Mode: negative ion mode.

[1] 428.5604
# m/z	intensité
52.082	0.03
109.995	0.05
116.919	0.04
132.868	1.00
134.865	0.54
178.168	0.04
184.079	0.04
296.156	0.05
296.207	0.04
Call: Likely inorganic or metal-containing ion. Confidence 0.65. Retention time: 31.9 min. Collision energy 77.

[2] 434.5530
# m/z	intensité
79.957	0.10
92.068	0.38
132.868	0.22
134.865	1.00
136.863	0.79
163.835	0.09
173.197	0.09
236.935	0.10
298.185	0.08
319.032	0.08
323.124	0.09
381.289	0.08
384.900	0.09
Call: Likely inorganic or metal-containing ion. Confidence 0.80. Retention time: 32.0 min. Collision energy 77.

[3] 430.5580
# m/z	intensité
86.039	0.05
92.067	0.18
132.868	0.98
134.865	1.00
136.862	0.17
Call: Likely inorganic or metal-containing ion. Confidence 0.80. Retention time: 31.9 min. Collision energy 77.

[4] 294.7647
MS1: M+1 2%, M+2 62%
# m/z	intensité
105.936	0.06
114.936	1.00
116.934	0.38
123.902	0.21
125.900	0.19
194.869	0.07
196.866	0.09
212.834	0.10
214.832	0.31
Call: Likely inorganic or metal-containing ion. Confidence 0.80. Retention time: 32.0 min. Collision energy 77.

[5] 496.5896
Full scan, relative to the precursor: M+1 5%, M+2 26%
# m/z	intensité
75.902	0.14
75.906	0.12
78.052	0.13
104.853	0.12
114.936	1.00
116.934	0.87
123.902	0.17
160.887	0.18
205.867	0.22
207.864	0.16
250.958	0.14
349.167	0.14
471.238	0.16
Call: Likely inorganic or metal-containing ion. Confidence 0.65. Retention time: 32.0 min. Collision energy 77.

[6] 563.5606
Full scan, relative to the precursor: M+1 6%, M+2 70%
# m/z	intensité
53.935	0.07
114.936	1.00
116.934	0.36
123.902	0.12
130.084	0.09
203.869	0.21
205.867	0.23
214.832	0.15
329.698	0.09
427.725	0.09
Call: Likely inorganic or metal-containing ion. Confidence 0.80. Retention time: 31.9 min. Collision energy 77.

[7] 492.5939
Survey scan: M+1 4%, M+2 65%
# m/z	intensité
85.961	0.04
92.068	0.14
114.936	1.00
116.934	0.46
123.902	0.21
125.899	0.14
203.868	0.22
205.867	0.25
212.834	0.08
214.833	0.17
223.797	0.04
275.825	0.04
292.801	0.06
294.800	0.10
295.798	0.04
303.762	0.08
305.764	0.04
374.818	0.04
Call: Likely inorganic or metal-containing ion. Confidence 0.80. Retention time: 31.9 min. Collision energy 77.

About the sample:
Acquired on: Thermo Q Exactive Orbitrap
Study design: Ovarian cancer cell lines OVCAR-5 and CaOV3 and their carboplatin-resistant derivatives were compared by untargeted metabolomics to find features of chemoresistance. Media-only controls, extraction blanks and pooled QCs were also run.
Preparation in this study: Cells quenched with liquid nitrogen, extracted with ice-cold methanol by freeze/thaw cycles, dried and resuspended. ZIC-pHILIC HILIC on Dionex 3000 with Q Exactive Orbitrap, positive/negative polarity switching, full scan.
Sample metadata: run type: pooled QC; method: MS/MS negative mode; chromatography: HILIC; SeQuant ZIC-pHILIC (150 x 4.2 mm, 5 um); material: Cultured cells
Dataset: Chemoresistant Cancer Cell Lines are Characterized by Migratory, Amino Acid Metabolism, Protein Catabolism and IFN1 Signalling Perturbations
